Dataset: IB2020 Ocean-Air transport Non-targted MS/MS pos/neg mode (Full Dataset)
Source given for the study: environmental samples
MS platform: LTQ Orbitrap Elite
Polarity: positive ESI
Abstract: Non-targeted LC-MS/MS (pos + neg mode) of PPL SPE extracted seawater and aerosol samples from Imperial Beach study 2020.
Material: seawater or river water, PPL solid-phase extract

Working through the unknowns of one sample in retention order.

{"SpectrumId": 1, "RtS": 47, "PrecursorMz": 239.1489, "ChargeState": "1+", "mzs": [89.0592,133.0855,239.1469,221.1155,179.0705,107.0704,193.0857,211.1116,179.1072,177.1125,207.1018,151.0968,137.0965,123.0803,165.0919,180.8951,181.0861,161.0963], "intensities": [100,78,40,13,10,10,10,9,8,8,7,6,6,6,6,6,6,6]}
[M+H]+ of C10H22O6; a weak lead is pentaethylene glycol, OCCOCCOCCOCCOCCO or something close to it. This scan alone may not settle the call.
Chance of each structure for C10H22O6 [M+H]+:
  39% pentaethylene glycol, OCCOCCOCCOCCOCCO
  61% none of these
Annotated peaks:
  239.1469: C10H23O6+ precursor
  133.0855: C6H13O3+
  123.0803: C8H11O+
  107.0704: C4H11O3+
  89.0592: C4H9O2+

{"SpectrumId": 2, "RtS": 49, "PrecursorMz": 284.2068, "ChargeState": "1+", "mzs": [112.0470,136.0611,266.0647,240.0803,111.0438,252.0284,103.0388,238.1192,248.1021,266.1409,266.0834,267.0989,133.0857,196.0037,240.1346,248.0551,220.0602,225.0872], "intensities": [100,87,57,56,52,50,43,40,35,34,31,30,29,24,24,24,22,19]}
Ion formula C12H30NO6+; adduct and structure open. This scan alone may not settle the call.

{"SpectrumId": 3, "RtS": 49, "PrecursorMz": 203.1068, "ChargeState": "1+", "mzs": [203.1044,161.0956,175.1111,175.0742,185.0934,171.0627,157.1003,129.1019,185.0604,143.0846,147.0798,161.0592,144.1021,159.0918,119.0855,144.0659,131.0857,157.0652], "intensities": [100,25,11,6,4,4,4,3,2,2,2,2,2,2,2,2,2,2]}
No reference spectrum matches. Formula candidates: C13H15O2+ (48% of fragment height). Under C13H15O2+: main product ions: 175.1111 C12H15O+, 175.0742 C11H11O2+, 161.0956 C11H13O+, 161.0592 C10H9O2+, 157.1003 C12H13+, 147.0798 C10H11O+, 143.0846 C11H11+, 131.0857 C10H11+, 119.0855 C9H11+. Mass differences fit CO to 175.1111, C2H4 to 175.0742, C2H2O to 161.0956, CH2O2 to 157.1003.

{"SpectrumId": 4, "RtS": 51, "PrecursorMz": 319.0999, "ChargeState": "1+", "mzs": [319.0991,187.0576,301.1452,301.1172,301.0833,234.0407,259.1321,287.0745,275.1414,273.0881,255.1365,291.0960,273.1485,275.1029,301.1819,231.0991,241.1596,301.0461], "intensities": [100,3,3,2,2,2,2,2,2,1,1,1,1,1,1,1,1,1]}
Ion formula C11H20NaO9+; adduct and structure open. This scan alone may not settle the call.

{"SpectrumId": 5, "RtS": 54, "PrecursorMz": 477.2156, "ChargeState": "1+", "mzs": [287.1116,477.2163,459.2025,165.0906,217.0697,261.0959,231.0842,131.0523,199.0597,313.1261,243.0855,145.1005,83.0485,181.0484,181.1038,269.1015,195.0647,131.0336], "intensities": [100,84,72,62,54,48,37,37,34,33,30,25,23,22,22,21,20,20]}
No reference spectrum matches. No confident formula. Mass differences fit H2O to 459.2025. Fragments with one fitting formula: 165.0906 C10H13O2+, 145.1005 C11H13+, 131.0336 C5H7O4+, 83.0485 C5H7O+.

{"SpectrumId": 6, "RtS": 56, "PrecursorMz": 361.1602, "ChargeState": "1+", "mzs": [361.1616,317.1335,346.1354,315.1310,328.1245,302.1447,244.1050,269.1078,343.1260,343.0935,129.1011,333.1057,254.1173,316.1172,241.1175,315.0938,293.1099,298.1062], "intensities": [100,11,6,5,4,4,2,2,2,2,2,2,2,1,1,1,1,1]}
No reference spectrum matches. No confident formula. Fragments with one fitting formula: 129.1011 C6H13N2O+.

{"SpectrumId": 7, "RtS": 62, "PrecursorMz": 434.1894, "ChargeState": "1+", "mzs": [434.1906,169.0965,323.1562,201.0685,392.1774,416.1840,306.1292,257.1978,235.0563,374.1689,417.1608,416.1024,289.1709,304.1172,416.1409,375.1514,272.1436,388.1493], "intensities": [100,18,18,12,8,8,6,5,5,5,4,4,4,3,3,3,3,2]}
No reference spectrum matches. Formula candidates: C19H29N3NaO7+ (72% of fragment height). Mass differences fit NH3 to 417.1608, C2H2O to 392.1774. Fragments with one fitting formula: 169.0965 C8H13N2O2+.

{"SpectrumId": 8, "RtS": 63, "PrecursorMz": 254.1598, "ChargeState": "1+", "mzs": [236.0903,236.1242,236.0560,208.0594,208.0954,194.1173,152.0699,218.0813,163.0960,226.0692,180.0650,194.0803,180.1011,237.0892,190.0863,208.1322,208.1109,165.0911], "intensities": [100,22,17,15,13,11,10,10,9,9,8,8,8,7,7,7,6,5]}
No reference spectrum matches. No confident formula. Fragments with one fitting formula: 163.0960 C7H15O4+.

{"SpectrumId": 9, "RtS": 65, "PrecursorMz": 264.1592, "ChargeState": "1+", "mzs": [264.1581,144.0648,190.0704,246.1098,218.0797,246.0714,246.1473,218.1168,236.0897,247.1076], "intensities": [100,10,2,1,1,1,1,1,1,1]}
Ion formula probably C15H22NO3+. This ion alone may not settle the call.
Annotated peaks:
  264.1581: C15H22NO3+ precursor
  246.1473: C15H20NO2+ loss of H2O
  218.1168: C13H16NO2+ loss of C2H6O
  144.0648: C6H10NO3+

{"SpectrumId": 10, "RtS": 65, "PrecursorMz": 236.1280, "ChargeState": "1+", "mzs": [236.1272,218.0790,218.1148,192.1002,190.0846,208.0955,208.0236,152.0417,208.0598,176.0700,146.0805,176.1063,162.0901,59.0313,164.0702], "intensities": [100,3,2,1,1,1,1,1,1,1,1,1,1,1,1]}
Ion formula probably C13H18NO3+.

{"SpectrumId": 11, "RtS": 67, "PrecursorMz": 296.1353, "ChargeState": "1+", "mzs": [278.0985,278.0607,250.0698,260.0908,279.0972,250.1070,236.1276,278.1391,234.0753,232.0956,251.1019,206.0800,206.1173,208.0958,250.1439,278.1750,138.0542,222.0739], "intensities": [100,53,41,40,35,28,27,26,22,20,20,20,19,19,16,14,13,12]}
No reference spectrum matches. No confident formula. Fragments with one fitting formula: 138.0542 C7H8NO2+.

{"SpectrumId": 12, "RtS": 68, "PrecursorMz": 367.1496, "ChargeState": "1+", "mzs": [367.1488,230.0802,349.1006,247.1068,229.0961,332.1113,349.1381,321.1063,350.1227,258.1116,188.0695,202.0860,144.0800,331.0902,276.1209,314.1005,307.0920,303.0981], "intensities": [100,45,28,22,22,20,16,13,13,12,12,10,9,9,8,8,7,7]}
Tentatively Tryptophan 2-C-mannoside, NC(Cc1c(C2OC(CO)C(O)C(O)C2O)[nH]c2ccccc12)C(=O)O (C17H22N2O7, [M+H]+).
Chance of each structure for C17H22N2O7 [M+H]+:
  60% Tryptophan 2-C-mannoside, NC(Cc1c(C2OC(CO)C(O)C(O)C2O)[nH]c2ccccc12)C(=O)O
  10% O=C(O)C1Cc2c([nH]c3ccccc23)C(C(O)C(O)C(O)C(O)CO)N1
  6% 1-beta-D-Glucopyranosyl-L-tryptophan, NC(Cc1cn(C2OC(CO)C(O)C(O)C2O)c2ccccc12)C(=O)O
  24% none of these
Annotated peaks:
  367.1488: C17H23N2O7+ precursor
  350.1227: C17H20NO7+ loss of NH3
  349.1381: C17H21N2O6+ loss of H2O
  332.1113: C17H18NO6+ loss of H2O + NH3
  321.1063: C15H17N2O6+ loss of C2H6O
  314.1005: C17H16NO5+ loss of 2 H2O + NH3
  276.1209: C15H18NO4+ loss of C2H5NO3
  258.1116: C15H16NO3+
  247.1068: C13H15N2O3+
  230.0802: C13H12NO3+
  229.0961: C13H13N2O2+
  202.0860: C12H12NO2+
  188.0695: C11H10NO2+
  144.0800: C10H10N+

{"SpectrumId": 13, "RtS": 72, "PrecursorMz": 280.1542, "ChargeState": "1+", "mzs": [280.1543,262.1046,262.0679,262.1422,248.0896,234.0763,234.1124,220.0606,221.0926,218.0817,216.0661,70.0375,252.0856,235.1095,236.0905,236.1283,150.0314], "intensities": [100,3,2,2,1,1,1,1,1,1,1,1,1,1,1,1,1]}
Ion formula probably C15H22NO4+. This ion alone may not settle the call.

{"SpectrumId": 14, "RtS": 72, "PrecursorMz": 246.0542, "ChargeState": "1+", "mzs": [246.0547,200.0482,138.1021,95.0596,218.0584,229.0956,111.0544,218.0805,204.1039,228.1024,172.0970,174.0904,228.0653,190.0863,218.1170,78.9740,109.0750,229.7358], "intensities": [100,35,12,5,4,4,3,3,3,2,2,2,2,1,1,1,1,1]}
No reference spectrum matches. Formula candidates: C8H12N3O4S+ (49% of fragment height). Top candidate: [M+H]+ of C8H11N3O4S. Under C8H12N3O4S+: fragments: 218.0584 C7H12N3O3S+, 200.0482 C7H10N3O2S+, 138.1021 C7H12N3+, 111.0544 C5H7N2O+, 95.0596 C5H7N2+. Mass differences fit CO to 218.0584, CH2O2 to 200.0482.

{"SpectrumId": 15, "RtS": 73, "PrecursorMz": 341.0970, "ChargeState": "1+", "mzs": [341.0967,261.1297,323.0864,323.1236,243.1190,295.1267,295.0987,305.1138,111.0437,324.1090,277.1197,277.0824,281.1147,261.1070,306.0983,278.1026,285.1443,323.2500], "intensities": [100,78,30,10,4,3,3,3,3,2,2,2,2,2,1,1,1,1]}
Ion formula probably C10H23NaO9P+.
Chance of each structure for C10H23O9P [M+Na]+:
  10% O=P(O)(O)OCCOCCOCCOCCOCCO (in silico)
  90% none of these
Annotated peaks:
  341.0967: C10H23NaO9P+ precursor
  261.1297: C10H22NaO6+ loss of HPO3
  243.1190: C10H20NaO5+ loss of H3PO4

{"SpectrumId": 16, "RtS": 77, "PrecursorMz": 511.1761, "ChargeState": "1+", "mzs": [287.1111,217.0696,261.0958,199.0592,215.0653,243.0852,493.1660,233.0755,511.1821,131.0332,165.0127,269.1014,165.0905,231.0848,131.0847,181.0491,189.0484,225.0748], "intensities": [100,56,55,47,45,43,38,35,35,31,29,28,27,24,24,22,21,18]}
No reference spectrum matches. No confident formula. Fragments with one fitting formula: 165.0905 C10H13O2+, 131.0847 C10H11+, 131.0332 C5H7O4+.

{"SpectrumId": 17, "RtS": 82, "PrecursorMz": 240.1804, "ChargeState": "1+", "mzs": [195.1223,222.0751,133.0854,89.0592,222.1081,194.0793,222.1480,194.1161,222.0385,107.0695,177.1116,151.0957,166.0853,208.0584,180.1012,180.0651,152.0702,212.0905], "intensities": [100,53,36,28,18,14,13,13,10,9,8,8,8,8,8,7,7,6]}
Tentatively 3,6,9,12-Tetraoxatetradecan-1-ol, CCOCCOCCOCCOCCO (C10H22O5, [M+NH4]+).

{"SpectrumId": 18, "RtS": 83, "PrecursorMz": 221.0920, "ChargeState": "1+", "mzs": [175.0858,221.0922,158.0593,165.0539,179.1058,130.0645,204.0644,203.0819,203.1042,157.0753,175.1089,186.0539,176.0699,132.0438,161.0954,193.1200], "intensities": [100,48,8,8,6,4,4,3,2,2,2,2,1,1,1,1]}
Tentatively Oxindolylalanine, NC(CC1C(=O)Nc2ccccc21)C(=O)O (C11H12N2O3, [M+H]+).
Chance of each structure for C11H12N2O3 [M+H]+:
  62% Oxindolylalanine, NC(CC1C(=O)Nc2ccccc21)C(=O)O
  4% O=C(O)C1CC2c3ccccc3NOC2N1
  4% 2-(3-amino-2-oxo-3,4-dihydro-1H-quinolin-4-yl)acetic acid, NC1C(=O)Nc2ccccc2C1CC(=O)O
  3% O=C(O)C1CC2(O)c3ccccc3NC2N1
  27% none of these
Annotated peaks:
  221.0922: C11H13N2O3+ precursor
  204.0644: C11H10NO3+ loss of NH3
  175.0858: C10H11N2O+ loss of CH2O2
  165.0539: C9H9O3+ loss of C2H4N2
  158.0593: C10H8NO+ loss of CH5NO2
  130.0645: C9H8N+ loss of C2H5NO3

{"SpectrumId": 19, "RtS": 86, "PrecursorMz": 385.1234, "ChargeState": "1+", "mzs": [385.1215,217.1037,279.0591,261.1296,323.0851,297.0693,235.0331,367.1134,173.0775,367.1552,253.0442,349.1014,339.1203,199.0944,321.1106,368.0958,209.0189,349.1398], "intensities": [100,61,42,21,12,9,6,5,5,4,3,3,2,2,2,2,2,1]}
[M+Na]+ of C12H27O10P; a weak lead is hexaethylene glycol monophosphate, O=P(O)(O)OCCOCCOCCOCCOCCOCCO or something close to it. Likely class: Organic phosphoric acids and derivatives.
Chance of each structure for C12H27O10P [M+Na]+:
  34% hexaethylene glycol monophosphate, O=P(O)(O)OCCOCCOCCOCCOCCOCCO
  19% bis[2-[2-(2-hydroxyethoxy)ethoxy]ethyl] hydrogen phosphate, O=P(O)(OCCOCCOCCO)OCCOCCOCCO
  7% tris[2-(2-hydroxyethoxy)ethyl] phosphate, O=P(OCCOCCO)(OCCOCCO)OCCOCCO
  40% none of these
Annotated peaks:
  385.1215: C12H27NaO10P+ precursor
  323.0851: C10H21NaO8P+ loss of C2H6O2
  297.0693: C8H19NaO8P+ loss of C4H8O2
  279.0591: C8H17NaO7P+
  261.1296: C10H22NaO6+
  253.0442: C6H15NaO7P+
  235.0331: C6H13NaO6P+
  217.1037: C8H18NaO5+
  173.0775: C6H14NaO4+

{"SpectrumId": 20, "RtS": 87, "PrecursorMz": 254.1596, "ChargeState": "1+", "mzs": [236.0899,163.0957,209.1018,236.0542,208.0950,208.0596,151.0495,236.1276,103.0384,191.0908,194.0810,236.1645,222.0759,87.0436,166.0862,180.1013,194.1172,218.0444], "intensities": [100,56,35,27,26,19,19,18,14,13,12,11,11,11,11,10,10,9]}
Ion formula C10H24NO6+; adduct and structure open. This scan alone may not settle the call.

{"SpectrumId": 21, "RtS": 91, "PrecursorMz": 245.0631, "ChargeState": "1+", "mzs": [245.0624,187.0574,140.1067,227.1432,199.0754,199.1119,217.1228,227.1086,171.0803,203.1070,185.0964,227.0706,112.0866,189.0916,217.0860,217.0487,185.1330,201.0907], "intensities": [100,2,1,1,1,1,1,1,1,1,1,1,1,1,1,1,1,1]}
Ion formula probably C8H14NaO7+.

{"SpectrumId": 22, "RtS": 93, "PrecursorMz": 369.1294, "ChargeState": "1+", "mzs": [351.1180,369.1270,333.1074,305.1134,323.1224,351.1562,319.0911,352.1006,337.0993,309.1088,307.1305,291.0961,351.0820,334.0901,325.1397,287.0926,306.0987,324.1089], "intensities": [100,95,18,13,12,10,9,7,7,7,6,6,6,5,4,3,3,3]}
Ion C16H21N2O8+, likely [M+H]+ of C16H20N2O8; structure open.

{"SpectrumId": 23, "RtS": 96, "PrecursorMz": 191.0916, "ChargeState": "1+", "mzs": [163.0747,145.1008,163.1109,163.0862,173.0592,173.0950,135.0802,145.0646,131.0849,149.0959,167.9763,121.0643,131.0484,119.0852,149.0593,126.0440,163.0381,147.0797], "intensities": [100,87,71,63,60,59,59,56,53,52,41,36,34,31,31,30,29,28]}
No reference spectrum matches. No confident formula. Fragments with one fitting formula: 131.0849 C10H11+, 121.0643 C8H9O+.

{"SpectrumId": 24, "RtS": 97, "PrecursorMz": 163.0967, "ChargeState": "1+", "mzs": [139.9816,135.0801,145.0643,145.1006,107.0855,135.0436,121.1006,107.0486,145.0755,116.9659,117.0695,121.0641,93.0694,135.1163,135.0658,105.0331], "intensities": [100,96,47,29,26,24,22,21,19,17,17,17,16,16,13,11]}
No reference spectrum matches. No confident formula. Mass differences fit C2H4 to 135.0658. Fragments with one fitting formula: 135.0658 C6H7N4+, 121.1006 C9H13+, 121.0641 C8H9O+, 107.0486 C7H7O+.

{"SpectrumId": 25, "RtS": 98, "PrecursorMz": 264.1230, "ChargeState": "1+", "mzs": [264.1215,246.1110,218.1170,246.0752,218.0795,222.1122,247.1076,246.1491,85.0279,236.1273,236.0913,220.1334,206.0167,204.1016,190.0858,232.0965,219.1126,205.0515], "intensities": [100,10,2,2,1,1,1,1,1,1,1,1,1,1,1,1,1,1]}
Ion C14H18NO4+, likely [M+H]+ of C14H17NO4; structure open.
Annotated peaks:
  264.1215: C14H18NO4+ precursor
  246.1110: C14H16NO3+ loss of H2O
  236.1273: C13H18NO3+ loss of CO
  236.0913: C12H14NO4+ loss of C2H4
  232.0965: C13H14NO3+ loss of CH4O
  222.1122: C12H16NO3+ loss of C2H2O
  218.1170: C13H16NO2+ loss of CH2O2
  218.0795: C12H12NO3+ loss of C2H6O
  204.1016: C12H14NO2+ loss of C2H4O2
  190.0858: C11H12NO2+ loss of C3H6O2
  85.0279: C4H5O2+
